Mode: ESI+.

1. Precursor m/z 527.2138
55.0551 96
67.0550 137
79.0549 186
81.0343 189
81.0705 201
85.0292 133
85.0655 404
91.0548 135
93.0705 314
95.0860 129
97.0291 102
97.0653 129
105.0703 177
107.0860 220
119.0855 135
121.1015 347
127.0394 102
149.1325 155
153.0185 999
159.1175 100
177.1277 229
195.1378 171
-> By mass alone: 159.1175 C12H15+, 149.1325 C11H17+, 127.0394 C6H7O3+, 121.1015 C9H13+, 119.0855 C9H11+, 107.0860 C8H11+, 105.0703 C8H9+, 97.0653 C6H9O+, 97.0291 C5H5O2+, 95.0860 C7H11+, 93.0705 C7H9+, 91.0548 C7H7+, 81.0705 C6H9+, 79.0549 C6H7+. CE 27.5.

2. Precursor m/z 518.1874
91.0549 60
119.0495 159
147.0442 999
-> Likely formula C22H28O13 ([M+NH4]+, ion C22H32NO13+). CE 27.5.
Assigned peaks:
  91.0549 C7H7+
  119.0495 C8H7O+
  147.0442 C9H7O2+

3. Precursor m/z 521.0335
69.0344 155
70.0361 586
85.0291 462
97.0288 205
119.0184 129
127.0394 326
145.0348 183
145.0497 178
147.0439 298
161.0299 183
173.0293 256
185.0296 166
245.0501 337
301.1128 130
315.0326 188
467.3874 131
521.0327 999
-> By mass alone: 145.0497 C6H9O4+, 127.0394 C6H7O3+, 97.0288 C5H5O2+, 85.0291 C4H5O2+. CE 27.5.

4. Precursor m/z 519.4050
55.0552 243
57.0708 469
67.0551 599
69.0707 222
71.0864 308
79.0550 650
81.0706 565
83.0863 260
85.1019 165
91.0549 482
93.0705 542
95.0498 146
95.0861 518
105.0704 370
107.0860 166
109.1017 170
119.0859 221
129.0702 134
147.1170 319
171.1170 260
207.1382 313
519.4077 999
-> Best ion formula, uncertain: C32H55O5+. CE 27.5.
Assigned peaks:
  55.0552 C4H7+
  57.0708 C4H9+
  67.0551 C5H7+
  69.0707 C5H9+
  71.0864 C5H11+
  79.0550 C6H7+
  81.0706 C6H9+
  83.0863 C6H11+
  85.1019 C6H13+
  91.0549 C7H7+
  93.0705 C7H9+
  95.0498 C6H7O+
  95.0861 C7H11+
  105.0704 C8H9+
  107.0860 C8H11+
  109.1017 C8H13+
  119.0859 C9H11+
  129.0702 C10H9+
  147.1170 C11H15+
  171.1170 C13H15+
  207.1382 C13H19O2+
  519.4077 C32H55O5+ (precursor)

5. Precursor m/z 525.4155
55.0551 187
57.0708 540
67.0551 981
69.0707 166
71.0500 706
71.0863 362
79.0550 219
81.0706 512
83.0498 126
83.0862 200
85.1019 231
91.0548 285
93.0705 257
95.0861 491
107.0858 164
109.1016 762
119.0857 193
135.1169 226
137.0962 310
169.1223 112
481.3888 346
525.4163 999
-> By mass alone: 169.1223 C10H17O2+, 137.0962 C9H13O+, 135.1169 C10H15+, 119.0857 C9H11+, 109.1016 C8H13+, 107.0858 C8H11+, 95.0861 C7H11+, 93.0705 C7H9+, 91.0548 C7H7+, 83.0862 C6H11+. Often a marker: 91.0548 (benzyl or tropylium); isomers are possible. CE 27.5.

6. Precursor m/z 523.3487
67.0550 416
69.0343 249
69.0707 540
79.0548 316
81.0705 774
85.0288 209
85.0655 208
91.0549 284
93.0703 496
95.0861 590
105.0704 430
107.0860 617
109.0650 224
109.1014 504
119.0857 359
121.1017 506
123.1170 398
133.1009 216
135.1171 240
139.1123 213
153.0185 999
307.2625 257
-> By mass alone: 139.1123 C9H15O+, 135.1171 C10H15+, 133.1009 C10H13+, 123.1170 C9H15+, 121.1017 C9H13+, 119.0857 C9H11+, 109.1014 C8H13+, 109.0650 C7H9O+, 107.0860 C8H11+, 105.0704 C8H9+, 95.0861 C7H11+, 93.0703 C7H9+, 85.0288 C4H5O2+, 81.0705 C6H9+, 79.0548 C6H7+. CE 27.5.

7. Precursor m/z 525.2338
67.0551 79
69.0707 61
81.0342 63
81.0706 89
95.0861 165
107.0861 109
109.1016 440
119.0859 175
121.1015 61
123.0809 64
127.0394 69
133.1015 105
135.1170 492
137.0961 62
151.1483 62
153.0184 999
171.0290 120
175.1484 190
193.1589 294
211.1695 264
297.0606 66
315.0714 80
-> Likely formula C26H36O11 ([M+H]+, ion C26H37O11+). Likely class: Fatty Acyls. CE 27.5.
Assigned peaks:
  67.0551 C5H7+
  69.0707 C5H9+
  81.0342 C5H5O+
  81.0706 C6H9+
  95.0861 C7H11+
  107.0861 C8H11+
  109.1016 C8H13+
  119.0859 C9H11+
  121.1015 C9H13+
  123.0809 C8H11O+
  127.0394 C6H7O3+
  133.1015 C10H13+
  135.1170 C10H15+
  137.0961 C9H13O+
  151.1483 C11H19+
  153.0184 C7H5O4+
  171.0290 C7H7O5+
  175.1484 C13H19+
  193.1589 C13H21O+
  211.1695 C13H23O2+
  297.0606 C13H13O8+
  315.0714 C13H15O9+
Possible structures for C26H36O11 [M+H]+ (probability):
  CC1=CC(=O)CC(C)(C)C1CCC(C)OC1OC(COC(=O)c2cc(O)c(O)c(O)c2)C(O)C(O)C1O, p=30%
  not listed, p=70%

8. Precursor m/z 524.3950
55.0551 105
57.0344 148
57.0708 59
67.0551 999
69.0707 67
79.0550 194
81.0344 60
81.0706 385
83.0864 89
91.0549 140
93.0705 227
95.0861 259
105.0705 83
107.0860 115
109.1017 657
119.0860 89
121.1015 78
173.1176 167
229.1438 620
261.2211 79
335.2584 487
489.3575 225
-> Best ion formula, uncertain: C30H54NO6+. CE 27.5.
Assigned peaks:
  55.0551 C4H7+
  57.0344 C3H5O+
  57.0708 C4H9+
  67.0551 C5H7+
  69.0707 C5H9+
  79.0550 C6H7+
  81.0344 C5H5O+
  81.0706 C6H9+
  83.0864 C6H11+
  91.0549 C7H7+
  93.0705 C7H9+
  95.0861 C7H11+
  105.0705 C8H9+
  107.0860 C8H11+
  109.1017 C8H13+
  119.0860 C9H11+
  121.1015 C9H13+
  173.1176 C9H17O3+
  229.1438 C12H21O4+
  261.2211 C18H29O+
  335.2584 C21H35O3+
  489.3575 C30H49O5+

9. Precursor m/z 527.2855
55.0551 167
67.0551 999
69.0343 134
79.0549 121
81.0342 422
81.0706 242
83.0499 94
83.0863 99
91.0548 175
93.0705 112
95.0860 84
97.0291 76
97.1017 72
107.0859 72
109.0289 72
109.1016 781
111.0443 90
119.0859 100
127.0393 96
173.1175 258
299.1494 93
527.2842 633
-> Best ion formula, uncertain: C27H43O10+. This spectrum alone may not be enough to confirm it. CE 27.5.
Assigned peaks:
  55.0551 C4H7+
  67.0551 C5H7+
  69.0343 C4H5O+
  79.0549 C6H7+
  81.0342 C5H5O+
  81.0706 C6H9+
  83.0499 C5H7O+
  83.0863 C6H11+
  91.0548 C7H7+
  93.0705 C7H9+
  95.0860 C7H11+
  97.0291 C5H5O2+
  97.1017 C7H13+
  107.0859 C8H11+
  109.0289 C6H5O2+
  109.1016 C8H13+
  111.0443 C6H7O2+
  119.0859 C9H11+
  127.0393 C6H7O3+
  173.1175 C9H17O3+
  299.1494 C15H23O6+
  527.2842 C27H43O10+ (precursor)

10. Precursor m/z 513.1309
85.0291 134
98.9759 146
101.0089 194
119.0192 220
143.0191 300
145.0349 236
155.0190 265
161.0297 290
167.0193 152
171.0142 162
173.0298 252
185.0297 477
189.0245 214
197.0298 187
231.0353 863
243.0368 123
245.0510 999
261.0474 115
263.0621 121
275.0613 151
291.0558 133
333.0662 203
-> Neutral losses: C12H20O10 to 189.0245. CE 27.5.

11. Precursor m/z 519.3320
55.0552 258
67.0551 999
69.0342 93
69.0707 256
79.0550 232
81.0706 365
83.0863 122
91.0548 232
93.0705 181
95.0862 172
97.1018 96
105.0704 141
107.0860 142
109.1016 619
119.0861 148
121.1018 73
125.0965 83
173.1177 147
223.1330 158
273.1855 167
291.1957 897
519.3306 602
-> Best ion formula, uncertain: C30H47O7+. CE 27.5.
Assigned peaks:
  55.0552 C4H7+
  67.0551 C5H7+
  69.0342 C4H5O+
  69.0707 C5H9+
  79.0550 C6H7+
  81.0706 C6H9+
  83.0863 C6H11+
  91.0548 C7H7+
  93.0705 C7H9+
  95.0862 C7H11+
  97.1018 C7H13+
  105.0704 C8H9+
  107.0860 C8H11+
  109.1016 C8H13+
  119.0861 C9H11+
  121.1018 C9H13+
  125.0965 C8H13O+
  173.1177 C9H17O3+
  223.1330 C13H19O3+
  273.1855 C18H25O2+
  291.1957 C18H27O3+
  519.3306 C30H47O7+ (precursor)

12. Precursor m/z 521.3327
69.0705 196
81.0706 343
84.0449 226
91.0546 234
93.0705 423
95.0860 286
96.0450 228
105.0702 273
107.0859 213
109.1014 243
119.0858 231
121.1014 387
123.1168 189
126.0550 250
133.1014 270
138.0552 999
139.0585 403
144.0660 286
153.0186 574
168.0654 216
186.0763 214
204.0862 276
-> By mass alone: 168.0654 C8H10NO3+, 144.0660 C6H10NO3+, 138.0552 C7H8NO2+, 133.1014 C10H13+, 126.0550 C6H8NO2+, 123.1168 C9H15+, 121.1014 C9H13+, 119.0858 C9H11+, 109.1014 C8H13+, 107.0859 C8H11+, 105.0702 C8H9+, 96.0450 C5H6NO+, 95.0860 C7H11+, 93.0705 C7H9+, 91.0546 C7H7+, 84.0449 C4H6NO+. Often a marker: 91.0546 (benzyl or tropylium), 84.0449 (glutamate or glutamine fragment); isomers are possible. CE 27.5.

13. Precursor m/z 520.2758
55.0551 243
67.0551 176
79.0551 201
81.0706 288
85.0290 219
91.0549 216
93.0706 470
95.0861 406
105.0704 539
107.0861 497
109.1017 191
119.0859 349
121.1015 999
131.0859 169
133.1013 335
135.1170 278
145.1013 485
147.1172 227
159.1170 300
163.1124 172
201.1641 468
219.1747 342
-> Likely formula C24H38O11 ([M+NH4]+, ion C24H42NO11+). CE 27.5.
Assigned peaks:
  55.0551 C4H7+
  67.0551 C5H7+
  79.0551 C6H7+
  81.0706 C6H9+
  85.0290 C4H5O2+
  91.0549 C7H7+
  93.0706 C7H9+
  95.0861 C7H11+
  105.0704 C8H9+
  107.0861 C8H11+
  109.1017 C8H13+
  119.0859 C9H11+
  121.1015 C9H13+
  131.0859 C10H11+
  133.1013 C10H13+
  135.1170 C10H15+
  145.1013 C11H13+
  147.1172 C11H15+
  159.1170 C12H15+
  163.1124 C11H15O+
  201.1641 C15H21+
  219.1747 C15H23O+

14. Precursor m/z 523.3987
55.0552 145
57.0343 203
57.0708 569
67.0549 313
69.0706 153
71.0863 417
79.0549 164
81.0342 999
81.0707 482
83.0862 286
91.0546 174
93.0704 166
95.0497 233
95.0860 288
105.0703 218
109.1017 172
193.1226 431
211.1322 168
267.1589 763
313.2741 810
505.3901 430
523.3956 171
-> Likely formula C31H54O6 ([M+H]+, ion C31H55O6+). CE 27.5.
Assigned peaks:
  55.0552 C4H7+
  57.0343 C3H5O+
  57.0708 C4H9+
  67.0549 C5H7+
  69.0706 C5H9+
  71.0863 C5H11+
  79.0549 C6H7+
  81.0342 C5H5O+
  81.0707 C6H9+
  83.0862 C6H11+
  91.0546 C7H7+
  93.0704 C7H9+
  95.0497 C6H7O+
  95.0860 C7H11+
  105.0703 C8H9+
  109.1017 C8H13+
  193.1226 C12H17O2+
  211.1322 C12H19O3+
  267.1589 C15H23O4+
  313.2741 C19H37O3+
  505.3901 C31H53O5+
  523.3956 C31H55O6+ (precursor)

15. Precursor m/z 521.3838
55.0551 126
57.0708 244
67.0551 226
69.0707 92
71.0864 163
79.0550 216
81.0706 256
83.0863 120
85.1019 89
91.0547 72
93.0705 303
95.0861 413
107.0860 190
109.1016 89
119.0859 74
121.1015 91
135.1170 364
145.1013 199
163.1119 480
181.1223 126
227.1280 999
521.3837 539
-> Best ion formula, uncertain: C31H53O6+. CE 27.5.
Assigned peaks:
  55.0551 C4H7+
  57.0708 C4H9+
  67.0551 C5H7+
  69.0707 C5H9+
  71.0864 C5H11+
  79.0550 C6H7+
  81.0706 C6H9+
  83.0863 C6H11+
  85.1019 C6H13+
  91.0547 C7H7+
  93.0705 C7H9+
  95.0861 C7H11+
  107.0860 C8H11+
  109.1016 C8H13+
  119.0859 C9H11+
  121.1015 C9H13+
  135.1170 C10H15+
  145.1013 C11H13+
  163.1119 C11H15O+
  181.1223 C11H17O2+
  227.1280 C12H19O4+
  521.3837 C31H53O6+ (precursor)

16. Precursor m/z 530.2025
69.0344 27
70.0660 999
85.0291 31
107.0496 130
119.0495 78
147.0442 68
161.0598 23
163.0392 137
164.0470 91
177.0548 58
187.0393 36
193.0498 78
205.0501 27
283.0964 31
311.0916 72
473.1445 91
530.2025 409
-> Best ion formula, uncertain: C27H32NO10+. CE 27.5.
Assigned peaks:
  70.0660 C4H8N+
  107.0496 C7H7O+
  119.0495 C8H7O+
  147.0442 C9H7O2+
  163.0392 C9H7O3+
  177.0548 C10H9O3+
  193.0498 C10H9O4+
  311.0916 C18H15O5+
  473.1445 C24H25O10+
  530.2025 C27H32NO10+ (precursor)

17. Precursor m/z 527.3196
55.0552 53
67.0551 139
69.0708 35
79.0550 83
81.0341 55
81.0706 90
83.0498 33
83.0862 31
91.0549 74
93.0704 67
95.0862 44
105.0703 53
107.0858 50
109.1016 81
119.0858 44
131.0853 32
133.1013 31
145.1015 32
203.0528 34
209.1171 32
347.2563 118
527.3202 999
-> Neutral losses: C6H12O6 to 347.2563. By mass alone: 145.1015 C11H13+, 133.1013 C10H13+, 131.0853 C10H11+, 119.0858 C9H11+, 109.1016 C8H13+, 107.0858 C8H11+, 105.0703 C8H9+, 95.0862 C7H11+, 93.0704 C7H9+, 83.0498 C5H7O+, 81.0341 C5H5O+. CE 27.5.

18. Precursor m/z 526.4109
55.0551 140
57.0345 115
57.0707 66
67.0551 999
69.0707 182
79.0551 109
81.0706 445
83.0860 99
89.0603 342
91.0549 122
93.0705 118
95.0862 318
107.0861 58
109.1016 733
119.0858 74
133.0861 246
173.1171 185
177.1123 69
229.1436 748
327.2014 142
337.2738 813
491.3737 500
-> Best ion formula, uncertain: C30H56NO6+. CE 27.5.
Assigned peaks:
  55.0551 C4H7+
  57.0345 C3H5O+
  57.0707 C4H9+
  67.0551 C5H7+
  69.0707 C5H9+
  79.0551 C6H7+
  81.0706 C6H9+
  83.0860 C6H11+
  91.0549 C7H7+
  93.0705 C7H9+
  95.0862 C7H11+
  107.0861 C8H11+
  109.1016 C8H13+
  119.0858 C9H11+
  173.1171 C9H17O3+
  229.1436 C12H21O4+
  337.2738 C21H37O3+
  491.3737 C30H51O5+

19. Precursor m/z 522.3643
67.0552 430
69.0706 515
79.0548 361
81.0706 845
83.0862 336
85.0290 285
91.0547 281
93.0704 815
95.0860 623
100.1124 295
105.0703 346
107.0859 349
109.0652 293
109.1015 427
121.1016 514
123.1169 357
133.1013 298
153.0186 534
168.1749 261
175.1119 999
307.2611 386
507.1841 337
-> By mass alone: 168.1749 C11H22N+, 133.1013 C10H13+, 123.1169 C9H15+, 121.1016 C9H13+, 109.1015 C8H13+, 109.0652 C7H9O+, 107.0859 C8H11+, 105.0703 C8H9+, 100.1124 C6H14N+, 95.0860 C7H11+, 93.0704 C7H9+, 91.0547 C7H7+, 85.0290 C4H5O2+, 83.0862 C6H11+, 79.0548 C6H7+. Often a marker: 91.0547 (benzyl or tropylium); isomers are possible. CE 27.5.

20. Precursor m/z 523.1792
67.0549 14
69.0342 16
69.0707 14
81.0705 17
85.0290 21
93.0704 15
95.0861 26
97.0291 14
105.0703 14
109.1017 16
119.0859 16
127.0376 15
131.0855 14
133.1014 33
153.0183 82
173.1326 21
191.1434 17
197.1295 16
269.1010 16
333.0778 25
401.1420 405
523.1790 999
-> Best ion formula, uncertain: C23H32NaO12+. CE 27.5.
Assigned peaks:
  81.0705 C6H9+
  85.0290 C4H5O2+
  95.0861 C7H11+
  133.1014 C10H13+
  153.0183 C7H5O4+
  173.1326 C13H17+
  191.1434 C13H19O+
  401.1420 C16H26NaO10+
  523.1790 C23H32NaO12+ (precursor)

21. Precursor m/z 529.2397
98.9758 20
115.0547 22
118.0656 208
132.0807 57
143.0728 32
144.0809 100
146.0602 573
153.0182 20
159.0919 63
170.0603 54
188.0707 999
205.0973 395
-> Ranked ion formulas (unconfirmed): C24H37N2O11+ (score 0.55, explains 86%). If C24H37N2O11+: fragments: 205.0973 C11H13N2O2+, 188.0707 C11H10NO2+, 170.0603 C11H8NO+, 159.0919 C10H11N2+, 146.0602 C9H8NO+, 144.0809 C10H10N+, 132.0807 C9H10N+, 118.0656 C8H8N+. CE 27.5.

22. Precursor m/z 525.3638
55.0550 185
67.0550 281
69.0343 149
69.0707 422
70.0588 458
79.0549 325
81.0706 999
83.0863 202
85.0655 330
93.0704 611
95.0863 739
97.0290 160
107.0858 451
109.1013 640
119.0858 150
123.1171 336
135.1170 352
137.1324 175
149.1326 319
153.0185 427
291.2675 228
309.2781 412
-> By mass alone: 149.1326 C11H17+, 137.1324 C10H17+, 135.1170 C10H15+, 123.1171 C9H15+, 119.0858 C9H11+, 109.1013 C8H13+, 107.0858 C8H11+, 97.0290 C5H5O2+, 93.0704 C7H9+, 85.0655 C5H9O+. CE 27.5.

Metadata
Study organism: Toxicodendron succedaneum
Acquired on: Q Exactive
Project: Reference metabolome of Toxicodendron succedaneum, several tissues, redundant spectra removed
